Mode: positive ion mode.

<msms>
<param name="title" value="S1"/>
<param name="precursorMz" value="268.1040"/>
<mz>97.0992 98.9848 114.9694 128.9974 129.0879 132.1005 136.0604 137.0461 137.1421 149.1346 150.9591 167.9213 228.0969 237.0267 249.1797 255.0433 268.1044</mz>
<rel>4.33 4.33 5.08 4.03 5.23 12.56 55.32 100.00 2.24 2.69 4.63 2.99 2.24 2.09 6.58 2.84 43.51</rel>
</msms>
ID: Likely formula C10H13N5O4 ([M+H]+, ion C10H14N5O4+). This scan alone may not settle the call. RT = 0.5 min.
Possible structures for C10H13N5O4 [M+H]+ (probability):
7% Adenosine, Nc1ncnc2c1ncn2C1OC(CO)C(O)C1O
4% 2-(hydroxymethyl)-5-(2-imino-1H-purin-9-yl)oxolane-3,4-diol, N=c1nc2c(c[nH]1)ncn2C1OC(CO)C(O)C1O
4% Nc1nncc2c1ncn2C1OC(CO)C(O)C1O
85% none of these
Assigned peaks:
m/z 137.0461 C5H5N4O+
m/z 268.1044 C10H14N5O4+ precursor

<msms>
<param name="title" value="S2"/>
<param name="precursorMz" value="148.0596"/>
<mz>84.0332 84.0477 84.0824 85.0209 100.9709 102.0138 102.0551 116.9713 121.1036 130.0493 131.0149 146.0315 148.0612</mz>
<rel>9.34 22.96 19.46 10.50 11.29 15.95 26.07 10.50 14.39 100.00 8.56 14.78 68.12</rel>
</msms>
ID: [M+H]+ of C5H9NO4, probably glutamic acid, NC(CCC(=O)O)C(=O)O. Class: Carboxylic acids and derivatives. This scan alone may not settle the call. RT = 0.5 min.
Possible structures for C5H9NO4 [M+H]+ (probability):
83% glutamic acid, NC(CCC(=O)O)C(=O)O
17% none of these
Assigned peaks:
m/z 102.0551 C4H8NO2+ loss of CH2O2
m/z 130.0493 C5H8NO3+ loss of H2O
m/z 148.0612 C5H10NO4+ precursor

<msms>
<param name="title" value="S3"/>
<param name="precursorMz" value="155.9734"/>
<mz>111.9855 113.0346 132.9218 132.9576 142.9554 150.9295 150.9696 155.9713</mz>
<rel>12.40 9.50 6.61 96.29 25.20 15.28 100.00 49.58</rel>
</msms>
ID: Likely inorganic or metal-containing ion. RT = 0.5 min

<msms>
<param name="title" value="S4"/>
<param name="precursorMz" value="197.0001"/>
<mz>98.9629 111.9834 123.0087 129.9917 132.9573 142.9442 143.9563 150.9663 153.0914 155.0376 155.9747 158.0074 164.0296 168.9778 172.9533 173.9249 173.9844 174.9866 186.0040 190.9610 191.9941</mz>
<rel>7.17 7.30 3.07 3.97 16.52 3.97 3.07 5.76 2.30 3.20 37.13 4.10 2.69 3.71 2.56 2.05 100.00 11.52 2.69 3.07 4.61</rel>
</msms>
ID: Likely inorganic or metal-containing ion. RT = 0.5 min

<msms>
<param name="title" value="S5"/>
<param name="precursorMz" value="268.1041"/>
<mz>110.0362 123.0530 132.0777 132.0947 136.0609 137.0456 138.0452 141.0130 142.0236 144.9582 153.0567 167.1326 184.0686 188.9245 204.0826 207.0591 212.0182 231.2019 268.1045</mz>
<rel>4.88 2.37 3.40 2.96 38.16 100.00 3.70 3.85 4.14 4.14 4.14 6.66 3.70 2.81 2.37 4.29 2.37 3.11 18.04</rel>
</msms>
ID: Likely formula C10H13N5O4 ([M+H]+, ion C10H14N5O4+). This scan alone may not settle the call. RT = 0.5 min.
Possible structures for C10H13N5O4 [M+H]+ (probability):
7% Adenosine, Nc1ncnc2c1ncn2C1OC(CO)C(O)C1O
4% 2-(hydroxymethyl)-5-(2-imino-1H-purin-9-yl)oxolane-3,4-diol, N=c1nc2c(c[nH]1)ncn2C1OC(CO)C(O)C1O
4% Nc1nncc2c1ncn2C1OC(CO)C(O)C1O
85% none of these
Assigned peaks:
m/z 136.0609 C5H6N5+
m/z 137.0456 C5H5N4O+
m/z 142.0236 C4H4N3O3+
m/z 268.1045 C10H14N5O4+ precursor

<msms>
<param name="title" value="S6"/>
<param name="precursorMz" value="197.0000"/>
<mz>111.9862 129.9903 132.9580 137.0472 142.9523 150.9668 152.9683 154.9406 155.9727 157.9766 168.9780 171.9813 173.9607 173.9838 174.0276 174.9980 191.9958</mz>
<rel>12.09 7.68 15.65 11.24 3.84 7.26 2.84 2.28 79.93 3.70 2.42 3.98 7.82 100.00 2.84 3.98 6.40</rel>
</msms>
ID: Likely inorganic or metal-containing ion. RT = 0.5 min

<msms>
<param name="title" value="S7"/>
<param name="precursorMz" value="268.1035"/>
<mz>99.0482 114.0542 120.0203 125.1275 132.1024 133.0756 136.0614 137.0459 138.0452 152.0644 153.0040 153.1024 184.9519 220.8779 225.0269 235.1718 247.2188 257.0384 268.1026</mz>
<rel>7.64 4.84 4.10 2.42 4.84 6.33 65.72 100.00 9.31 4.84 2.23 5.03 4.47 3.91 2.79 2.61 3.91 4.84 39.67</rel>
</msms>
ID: Likely formula C10H13N5O4 ([M+H]+, ion C10H14N5O4+). Class: Purine nucleosides. RT = 0.5 min.
Possible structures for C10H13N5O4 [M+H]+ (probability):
30% Adenosine, Nc1ncnc2c1ncn2C1OC(CO)C(O)C1O
70% none of these
Assigned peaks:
m/z 114.0542 C5H8NO2+
m/z 133.0756 C8H9N2+
m/z 136.0614 C5H6N5+
m/z 137.0459 C5H5N4O+
m/z 153.1024 C8H13N2O+
m/z 268.1026 C10H14N5O4+ precursor

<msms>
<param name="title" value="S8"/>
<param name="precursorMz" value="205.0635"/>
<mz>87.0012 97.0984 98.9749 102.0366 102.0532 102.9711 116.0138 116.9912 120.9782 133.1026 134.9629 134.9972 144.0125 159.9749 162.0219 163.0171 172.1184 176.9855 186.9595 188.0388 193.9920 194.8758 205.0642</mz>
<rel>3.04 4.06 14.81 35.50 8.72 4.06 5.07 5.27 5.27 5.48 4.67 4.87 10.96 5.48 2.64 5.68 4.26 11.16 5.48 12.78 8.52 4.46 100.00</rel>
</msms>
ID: Best ion formula, uncertain: C7H13N2O3S+. RT = 0.5 min

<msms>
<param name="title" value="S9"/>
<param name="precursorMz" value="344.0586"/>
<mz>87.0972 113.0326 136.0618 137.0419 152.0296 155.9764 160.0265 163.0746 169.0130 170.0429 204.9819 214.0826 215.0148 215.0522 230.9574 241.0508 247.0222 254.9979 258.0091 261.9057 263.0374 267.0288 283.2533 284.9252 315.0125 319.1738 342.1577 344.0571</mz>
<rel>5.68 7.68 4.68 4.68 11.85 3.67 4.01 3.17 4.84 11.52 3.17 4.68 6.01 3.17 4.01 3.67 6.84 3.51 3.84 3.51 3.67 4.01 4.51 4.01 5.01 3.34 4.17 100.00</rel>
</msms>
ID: Best ion formula, uncertain: C11H15NNaO10+. This scan alone may not settle the call. RT = 0.5 min

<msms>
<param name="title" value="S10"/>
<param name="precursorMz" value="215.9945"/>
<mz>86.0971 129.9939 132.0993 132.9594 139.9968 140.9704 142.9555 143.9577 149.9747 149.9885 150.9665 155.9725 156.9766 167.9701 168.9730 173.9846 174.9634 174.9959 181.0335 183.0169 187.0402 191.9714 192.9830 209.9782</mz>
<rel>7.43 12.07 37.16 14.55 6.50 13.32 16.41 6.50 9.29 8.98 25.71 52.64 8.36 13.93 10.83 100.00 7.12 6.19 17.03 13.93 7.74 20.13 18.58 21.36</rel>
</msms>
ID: Likely inorganic or metal-containing ion. RT = 0.5 min

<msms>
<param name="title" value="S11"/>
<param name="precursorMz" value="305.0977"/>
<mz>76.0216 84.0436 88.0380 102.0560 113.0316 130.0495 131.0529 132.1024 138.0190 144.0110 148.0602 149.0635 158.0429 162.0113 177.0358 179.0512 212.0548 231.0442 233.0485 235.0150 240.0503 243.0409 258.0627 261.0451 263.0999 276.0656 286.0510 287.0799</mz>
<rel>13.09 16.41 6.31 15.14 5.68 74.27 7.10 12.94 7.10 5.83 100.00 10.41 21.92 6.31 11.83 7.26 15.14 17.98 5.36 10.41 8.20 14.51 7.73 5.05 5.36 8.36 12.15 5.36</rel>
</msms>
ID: [M+H]+ of C11H16N2O8; probably spaglumic acid, CC(=O)NC(CC(=O)O)C(=O)NC(CCC(=O)O)C(=O)O or a near isomer. Class: Carboxylic acids and derivatives. RT = 0.6 min.
Possible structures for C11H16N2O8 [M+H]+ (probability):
25% CC(=O)NC(CC(=O)NC(CCC(=O)O)C(=O)O)C(=O)O
12% spaglumic acid, CC(=O)NC(CC(=O)O)C(=O)NC(CCC(=O)O)C(=O)O
63% none of these
Assigned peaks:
m/z 84.0436 C4H6NO+
m/z 88.0380 C3H6NO2+
m/z 130.0495 C5H8NO3+
m/z 138.0190 C6H4NO3+
m/z 148.0602 C5H10NO4+
m/z 212.0548 C9H10NO5+ loss of C2H7NO3
m/z 240.0503 C10H10NO6+ loss of CH7NO2

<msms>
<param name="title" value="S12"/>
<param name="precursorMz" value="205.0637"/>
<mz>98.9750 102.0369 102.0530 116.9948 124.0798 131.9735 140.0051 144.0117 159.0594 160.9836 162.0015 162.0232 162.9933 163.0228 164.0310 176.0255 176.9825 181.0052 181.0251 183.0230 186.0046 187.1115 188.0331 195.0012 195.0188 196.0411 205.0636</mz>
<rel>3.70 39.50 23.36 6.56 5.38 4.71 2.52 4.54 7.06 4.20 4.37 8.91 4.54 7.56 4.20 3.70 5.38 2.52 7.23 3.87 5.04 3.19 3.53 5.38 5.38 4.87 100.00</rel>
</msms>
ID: Likely formula C7H12N2O3S ([M+H]+, ion C7H13N2O3S+). RT = 0.6 min

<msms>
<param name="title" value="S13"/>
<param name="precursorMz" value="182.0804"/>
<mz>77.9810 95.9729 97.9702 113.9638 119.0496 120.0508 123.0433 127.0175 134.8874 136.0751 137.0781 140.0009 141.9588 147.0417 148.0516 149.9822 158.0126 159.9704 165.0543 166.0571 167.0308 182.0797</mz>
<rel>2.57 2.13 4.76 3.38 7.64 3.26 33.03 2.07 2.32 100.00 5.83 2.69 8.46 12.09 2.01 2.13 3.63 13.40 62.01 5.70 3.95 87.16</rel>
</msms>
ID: [M+H]+ of C9H11NO3, probably Tyrosine, NC(Cc1ccc(O)cc1)C(=O)O. Class: Carboxylic acids and derivatives. This scan alone may not settle the call. RT = 0.6 min.
Possible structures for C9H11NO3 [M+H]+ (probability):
84% Tyrosine, NC(Cc1ccc(O)cc1)C(=O)O
16% none of these
Assigned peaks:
m/z 119.0496 C8H7O+ loss of CH5NO2
m/z 123.0433 C7H7O2+ loss of C2H5NO
m/z 136.0751 C8H10NO+ tyrosine immonium
m/z 165.0543 C9H9O3+ loss of NH3
m/z 182.0797 C9H12NO3+ precursor

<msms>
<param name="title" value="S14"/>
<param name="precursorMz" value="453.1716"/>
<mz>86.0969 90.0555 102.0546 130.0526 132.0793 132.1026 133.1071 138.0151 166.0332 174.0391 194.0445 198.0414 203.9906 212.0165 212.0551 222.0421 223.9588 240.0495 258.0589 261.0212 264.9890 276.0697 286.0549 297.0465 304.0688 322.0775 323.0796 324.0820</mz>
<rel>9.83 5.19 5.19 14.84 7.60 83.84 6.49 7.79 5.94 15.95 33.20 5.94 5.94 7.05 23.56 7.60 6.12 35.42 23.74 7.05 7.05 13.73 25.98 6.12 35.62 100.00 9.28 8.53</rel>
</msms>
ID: Small ions: 174.0391 C6H8NO5+, 102.0546 C4H8NO2+. No formula scored well. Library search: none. RT = 0.6 min

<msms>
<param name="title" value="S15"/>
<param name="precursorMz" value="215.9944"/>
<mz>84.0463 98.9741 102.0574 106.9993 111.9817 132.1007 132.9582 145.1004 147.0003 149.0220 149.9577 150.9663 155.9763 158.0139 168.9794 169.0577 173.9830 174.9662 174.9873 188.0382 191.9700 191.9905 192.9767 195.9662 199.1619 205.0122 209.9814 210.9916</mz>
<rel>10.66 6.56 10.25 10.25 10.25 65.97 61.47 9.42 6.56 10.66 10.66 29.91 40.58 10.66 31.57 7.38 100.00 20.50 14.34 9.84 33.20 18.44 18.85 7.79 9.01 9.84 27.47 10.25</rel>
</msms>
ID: Likely inorganic or metal-containing ion. RT = 0.6 min

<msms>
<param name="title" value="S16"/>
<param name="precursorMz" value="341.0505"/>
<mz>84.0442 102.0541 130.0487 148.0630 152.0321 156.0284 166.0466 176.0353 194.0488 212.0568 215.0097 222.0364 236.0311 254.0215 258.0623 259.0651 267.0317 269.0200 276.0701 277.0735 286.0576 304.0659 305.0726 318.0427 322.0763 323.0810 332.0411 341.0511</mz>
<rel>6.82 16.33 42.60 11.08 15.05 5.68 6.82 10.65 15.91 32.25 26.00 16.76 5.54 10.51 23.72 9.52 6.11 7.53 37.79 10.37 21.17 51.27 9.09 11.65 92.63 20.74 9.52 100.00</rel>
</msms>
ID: Small ions: 102.0541 C4H8NO2+, 84.0442 C4H6NO+. No formula scored well. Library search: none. RT = 0.6 min

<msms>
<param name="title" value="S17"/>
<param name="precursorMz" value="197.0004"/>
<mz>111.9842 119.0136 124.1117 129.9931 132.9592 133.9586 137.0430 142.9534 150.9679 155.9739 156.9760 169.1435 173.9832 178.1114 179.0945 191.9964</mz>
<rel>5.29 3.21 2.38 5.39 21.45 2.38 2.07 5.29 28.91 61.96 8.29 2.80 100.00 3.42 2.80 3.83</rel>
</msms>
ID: Likely inorganic or metal-containing ion. RT = 0.6 min

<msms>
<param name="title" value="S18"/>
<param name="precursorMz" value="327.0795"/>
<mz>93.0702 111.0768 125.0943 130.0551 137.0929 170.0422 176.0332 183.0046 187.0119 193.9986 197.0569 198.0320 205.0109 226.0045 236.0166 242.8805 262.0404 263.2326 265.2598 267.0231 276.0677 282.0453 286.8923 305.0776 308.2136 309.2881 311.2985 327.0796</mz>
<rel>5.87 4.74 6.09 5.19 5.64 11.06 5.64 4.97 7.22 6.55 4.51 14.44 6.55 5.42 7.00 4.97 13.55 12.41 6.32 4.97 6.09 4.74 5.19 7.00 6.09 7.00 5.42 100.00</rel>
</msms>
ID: The ion is C11H16N2NaO8+. This ion alone may not settle the call. RT = 0.7 min

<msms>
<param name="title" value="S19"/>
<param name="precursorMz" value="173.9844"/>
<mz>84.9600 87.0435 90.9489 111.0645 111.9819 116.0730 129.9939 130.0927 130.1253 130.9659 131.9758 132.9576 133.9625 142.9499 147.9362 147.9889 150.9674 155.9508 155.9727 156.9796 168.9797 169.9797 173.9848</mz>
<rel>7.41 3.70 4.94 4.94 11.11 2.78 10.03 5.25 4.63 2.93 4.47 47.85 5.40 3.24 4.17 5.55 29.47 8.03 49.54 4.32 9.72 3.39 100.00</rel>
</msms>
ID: Likely inorganic or metal-containing ion. RT = 0.7 min

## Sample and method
Organism: Mus musculus
Acquired on: Bruker impact HD (Q-TOF)
Study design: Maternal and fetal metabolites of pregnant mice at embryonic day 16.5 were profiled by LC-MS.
This injection: time: embryonic day 16.5
Dataset: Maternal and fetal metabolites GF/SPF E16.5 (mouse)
